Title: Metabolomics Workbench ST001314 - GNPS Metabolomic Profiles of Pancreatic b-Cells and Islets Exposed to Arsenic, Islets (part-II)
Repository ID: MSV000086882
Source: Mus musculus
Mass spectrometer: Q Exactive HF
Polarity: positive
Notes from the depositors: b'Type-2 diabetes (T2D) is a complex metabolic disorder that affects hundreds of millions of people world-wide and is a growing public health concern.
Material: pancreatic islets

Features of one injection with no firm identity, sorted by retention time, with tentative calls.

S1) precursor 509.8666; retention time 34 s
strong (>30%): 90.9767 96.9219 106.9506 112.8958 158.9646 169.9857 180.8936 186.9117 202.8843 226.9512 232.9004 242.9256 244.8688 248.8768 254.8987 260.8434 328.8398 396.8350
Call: Likely inorganic or metal-containing ion.

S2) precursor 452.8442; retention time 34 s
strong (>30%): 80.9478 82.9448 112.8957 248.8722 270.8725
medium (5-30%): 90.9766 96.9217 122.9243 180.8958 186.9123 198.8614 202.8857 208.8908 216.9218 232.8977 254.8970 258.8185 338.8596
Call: Likely inorganic or metal-containing ion.

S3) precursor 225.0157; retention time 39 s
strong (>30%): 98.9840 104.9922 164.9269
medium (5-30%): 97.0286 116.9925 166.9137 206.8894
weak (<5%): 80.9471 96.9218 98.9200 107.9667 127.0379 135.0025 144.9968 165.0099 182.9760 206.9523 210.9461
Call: Likely inorganic or metal-containing ion.

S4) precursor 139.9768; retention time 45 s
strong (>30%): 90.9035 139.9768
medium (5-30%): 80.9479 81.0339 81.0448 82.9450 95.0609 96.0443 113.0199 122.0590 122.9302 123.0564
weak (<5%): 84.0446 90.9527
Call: No formula scored well. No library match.

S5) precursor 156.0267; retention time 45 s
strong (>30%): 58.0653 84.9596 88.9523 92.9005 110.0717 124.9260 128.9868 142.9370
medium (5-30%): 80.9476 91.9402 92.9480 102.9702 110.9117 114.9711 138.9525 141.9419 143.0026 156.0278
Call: Likely inorganic or metal-containing ion.

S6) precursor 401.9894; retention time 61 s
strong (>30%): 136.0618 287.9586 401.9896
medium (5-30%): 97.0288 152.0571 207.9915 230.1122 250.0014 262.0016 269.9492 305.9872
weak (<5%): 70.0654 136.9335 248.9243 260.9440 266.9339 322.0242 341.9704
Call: No formula scored well. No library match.

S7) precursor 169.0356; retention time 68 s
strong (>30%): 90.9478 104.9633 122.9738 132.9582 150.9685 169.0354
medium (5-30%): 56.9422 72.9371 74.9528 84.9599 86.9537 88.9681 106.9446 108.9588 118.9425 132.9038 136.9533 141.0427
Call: Likely inorganic or metal-containing ion.

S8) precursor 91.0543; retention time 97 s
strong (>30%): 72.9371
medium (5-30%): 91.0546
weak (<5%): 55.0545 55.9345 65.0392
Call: Ion formula C7H7+; adduct and structure open. May be an in-source fragment. Much of the strong signal is not assigned to this ion.

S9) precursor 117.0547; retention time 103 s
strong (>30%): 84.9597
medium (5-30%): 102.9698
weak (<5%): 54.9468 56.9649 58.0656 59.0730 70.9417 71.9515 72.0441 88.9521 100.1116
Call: Ion formula probably C5H9O3+. The call may need more than this one scan. Much of the strong signal is not assigned to this ion.

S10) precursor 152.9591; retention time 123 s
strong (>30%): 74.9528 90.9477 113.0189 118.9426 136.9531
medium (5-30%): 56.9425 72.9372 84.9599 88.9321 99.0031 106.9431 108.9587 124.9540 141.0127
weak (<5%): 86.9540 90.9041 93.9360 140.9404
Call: Likely inorganic or metal-containing ion.

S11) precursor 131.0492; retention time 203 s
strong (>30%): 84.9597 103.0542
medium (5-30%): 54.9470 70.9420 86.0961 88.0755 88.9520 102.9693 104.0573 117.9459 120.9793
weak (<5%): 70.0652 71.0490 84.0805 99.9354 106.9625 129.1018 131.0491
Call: Ion formula probably C9H7O+. The call may need more than this one scan.

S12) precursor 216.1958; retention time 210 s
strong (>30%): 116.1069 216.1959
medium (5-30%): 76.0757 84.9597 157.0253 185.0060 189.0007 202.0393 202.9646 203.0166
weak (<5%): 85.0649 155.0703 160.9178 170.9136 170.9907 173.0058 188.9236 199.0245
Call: C12H26NO2+; most likely C12H25NO2 as [M+H]+. No structure assigned.

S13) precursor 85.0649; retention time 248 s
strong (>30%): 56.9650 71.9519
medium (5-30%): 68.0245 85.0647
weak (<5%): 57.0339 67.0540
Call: Ion formula probably C5H9O+. The call may need more than this one scan.

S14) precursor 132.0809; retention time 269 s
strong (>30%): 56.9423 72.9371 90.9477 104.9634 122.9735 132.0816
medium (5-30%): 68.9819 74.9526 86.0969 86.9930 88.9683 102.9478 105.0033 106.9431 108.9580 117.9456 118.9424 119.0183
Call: Ion formula probably C9H10N+. The call may need more than this one scan. Much of the strong signal is not assigned to this ion.

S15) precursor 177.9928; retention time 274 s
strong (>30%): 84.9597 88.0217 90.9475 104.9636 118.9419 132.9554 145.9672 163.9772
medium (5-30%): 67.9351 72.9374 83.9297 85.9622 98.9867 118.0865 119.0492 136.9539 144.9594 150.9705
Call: Likely inorganic or metal-containing ion.
